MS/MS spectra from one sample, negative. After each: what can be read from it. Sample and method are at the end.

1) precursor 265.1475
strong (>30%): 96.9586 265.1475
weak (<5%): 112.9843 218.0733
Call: Tentative composition C12H25O4S-.

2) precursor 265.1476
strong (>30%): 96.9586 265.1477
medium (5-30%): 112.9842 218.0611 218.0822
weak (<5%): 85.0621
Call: Tentative composition C12H25O4S-.

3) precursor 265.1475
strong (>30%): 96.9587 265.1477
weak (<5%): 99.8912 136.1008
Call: Tentative composition C12H25O4S-.

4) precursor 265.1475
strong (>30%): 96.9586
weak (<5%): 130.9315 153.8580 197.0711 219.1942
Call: Tentative composition C12H25O4S-.

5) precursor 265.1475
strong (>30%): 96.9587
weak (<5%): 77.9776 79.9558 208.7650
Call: Tentative composition C12H25O4S-.

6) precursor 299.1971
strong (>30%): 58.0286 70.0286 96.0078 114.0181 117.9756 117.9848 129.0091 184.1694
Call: Ion C15H27N2O4-, likely [M-H]- of C15H28N2O4; structure open.

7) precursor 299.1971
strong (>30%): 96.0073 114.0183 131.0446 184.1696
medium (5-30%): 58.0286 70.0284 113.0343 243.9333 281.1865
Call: Ion formula C15H27N2O4-; adduct and structure open.

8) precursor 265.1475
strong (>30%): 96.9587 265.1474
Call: Tentative composition C12H25O4S-.

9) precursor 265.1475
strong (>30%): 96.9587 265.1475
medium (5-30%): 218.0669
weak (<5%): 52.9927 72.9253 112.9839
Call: Tentative composition C12H25O4S-.

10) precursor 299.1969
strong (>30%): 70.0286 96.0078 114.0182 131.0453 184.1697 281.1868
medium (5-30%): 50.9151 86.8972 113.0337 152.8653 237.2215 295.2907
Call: Ion formula C15H27N2O4-; adduct and structure open.

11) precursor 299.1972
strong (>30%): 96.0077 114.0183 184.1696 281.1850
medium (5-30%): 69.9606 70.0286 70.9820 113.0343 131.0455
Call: Ion formula C15H27N2O4-; adduct and structure open.

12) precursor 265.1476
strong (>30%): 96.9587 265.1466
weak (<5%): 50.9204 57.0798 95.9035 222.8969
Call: Tentative composition C12H25O4S-.

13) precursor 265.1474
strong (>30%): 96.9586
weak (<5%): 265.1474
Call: Dodecyl sulfate, CCCCCCCCCCCCOS(=O)(=O)O or a close isomer (C12H26O4S, [M-H]-).

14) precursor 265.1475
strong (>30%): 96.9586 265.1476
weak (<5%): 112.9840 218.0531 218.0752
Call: [M-H]- of C12H26O4S; a weak lead is Dodecyl sulfate, CCCCCCCCCCCCOS(=O)(=O)O or something close to it.

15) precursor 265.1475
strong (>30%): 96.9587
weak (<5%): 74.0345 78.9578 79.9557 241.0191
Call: Tentative composition C12H25O4S-.

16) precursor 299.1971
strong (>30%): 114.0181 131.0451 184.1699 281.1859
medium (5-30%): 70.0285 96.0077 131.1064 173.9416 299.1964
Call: Ion formula C15H27N2O4-; adduct and structure open.

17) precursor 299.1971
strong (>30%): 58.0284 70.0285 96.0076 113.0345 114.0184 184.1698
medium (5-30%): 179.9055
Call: Ion formula C15H27N2O4-; adduct and structure open.

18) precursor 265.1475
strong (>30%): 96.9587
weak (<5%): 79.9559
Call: Dodecyl sulfate, CCCCCCCCCCCCOS(=O)(=O)O or a close isomer (C12H26O4S, [M-H]-).
